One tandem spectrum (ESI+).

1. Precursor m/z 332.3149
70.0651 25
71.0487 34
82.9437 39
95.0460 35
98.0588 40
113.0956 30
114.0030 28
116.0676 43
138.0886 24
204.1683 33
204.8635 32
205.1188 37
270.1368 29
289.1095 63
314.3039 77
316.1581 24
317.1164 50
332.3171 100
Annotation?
Mass differences fit H2O to 314.3039. Tentative composition C19H42NO3+. Much of the strong signal is not assigned to this ion. Retention 15.9 min.

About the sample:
Species: Homo sapiens
Mass spectrometer: 6540 Q-TOF LC/MS
Preparation in this study: Intracellular metabolites extracted with cold acetonitrile/water and methanol:ACN:water; HSS T3 C18 reversed-phase UPLC, Agilent 6540 Q-TOF, positive mode, data-dependent MS/MS.
Sample metadata: material: MAIT cells (CD161+ TCR Va7.2+), intracellular extract; treatment: anti-CD3/CD28 antibodies; time: 16 h
Study: Metabolomics Workbench ST001653 - GNPS Mucosal-Associated-Invariant-T (MAIT) cells stimulated with IL-12/IL-12, anti-CD3/CD28 or both for 16 hours
MassIVE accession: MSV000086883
